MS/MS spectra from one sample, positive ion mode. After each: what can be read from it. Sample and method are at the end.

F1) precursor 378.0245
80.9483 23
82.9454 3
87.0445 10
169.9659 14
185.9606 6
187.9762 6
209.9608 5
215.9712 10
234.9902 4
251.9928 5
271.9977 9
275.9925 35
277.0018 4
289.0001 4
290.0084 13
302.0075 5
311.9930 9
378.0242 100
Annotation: Losses from the precursor: C6H10O5 to 215.9712. By mass alone: 87.0445 C4H7O2+. It comes off at 50 s.

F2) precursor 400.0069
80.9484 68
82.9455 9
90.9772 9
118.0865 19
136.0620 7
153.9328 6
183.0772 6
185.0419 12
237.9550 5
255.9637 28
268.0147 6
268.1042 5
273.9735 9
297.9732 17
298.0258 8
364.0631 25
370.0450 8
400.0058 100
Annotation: By mass alone: 136.0620 C5H6N5+, 118.0865 C5H12NO2+. It comes off at 50 s.

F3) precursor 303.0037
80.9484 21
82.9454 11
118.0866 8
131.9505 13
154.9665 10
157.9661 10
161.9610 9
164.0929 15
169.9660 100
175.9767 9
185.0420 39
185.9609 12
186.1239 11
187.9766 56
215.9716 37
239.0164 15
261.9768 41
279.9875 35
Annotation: Reads as inorganic or metal-containing ion. It comes off at 51 s.

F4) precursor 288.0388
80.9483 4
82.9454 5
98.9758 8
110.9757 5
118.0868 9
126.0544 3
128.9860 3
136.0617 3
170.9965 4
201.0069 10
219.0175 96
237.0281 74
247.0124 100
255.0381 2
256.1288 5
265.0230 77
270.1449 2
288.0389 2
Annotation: Reads as metal adduct ion. It comes off at 51 s.

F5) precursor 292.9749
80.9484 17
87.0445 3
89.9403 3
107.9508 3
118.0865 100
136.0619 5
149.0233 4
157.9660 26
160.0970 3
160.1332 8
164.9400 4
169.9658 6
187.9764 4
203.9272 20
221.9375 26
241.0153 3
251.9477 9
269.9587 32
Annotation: Reads as inorganic or metal-containing ion. It comes off at 52 s.

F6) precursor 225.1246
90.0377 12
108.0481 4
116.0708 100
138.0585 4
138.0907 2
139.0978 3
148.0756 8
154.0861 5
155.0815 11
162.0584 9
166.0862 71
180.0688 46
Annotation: By mass alone: 155.0815 C7H11N2O2+, 154.0861 C8H12NO2+, 116.0708 C5H10NO2+. It comes off at 58 s.

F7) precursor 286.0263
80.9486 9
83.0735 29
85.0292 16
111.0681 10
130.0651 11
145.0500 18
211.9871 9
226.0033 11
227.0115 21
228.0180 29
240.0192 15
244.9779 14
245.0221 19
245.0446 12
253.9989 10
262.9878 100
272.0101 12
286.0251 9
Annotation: Unassigned. It comes off at 60 s.

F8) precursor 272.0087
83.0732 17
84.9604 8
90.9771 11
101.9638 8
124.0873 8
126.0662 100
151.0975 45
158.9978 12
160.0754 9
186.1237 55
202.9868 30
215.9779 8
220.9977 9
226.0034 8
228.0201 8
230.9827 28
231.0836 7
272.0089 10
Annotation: Not annotated. It comes off at 62 s.

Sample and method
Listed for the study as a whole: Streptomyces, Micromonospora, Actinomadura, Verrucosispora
Mass spectrometer: Q Exactive
This injection: extract: ethyl acetate; strain: PTE-061; material: bacterial culture crude extract; method: Q Exactive, C18, positive mode; time: 7 days; medium: medium A1
Title: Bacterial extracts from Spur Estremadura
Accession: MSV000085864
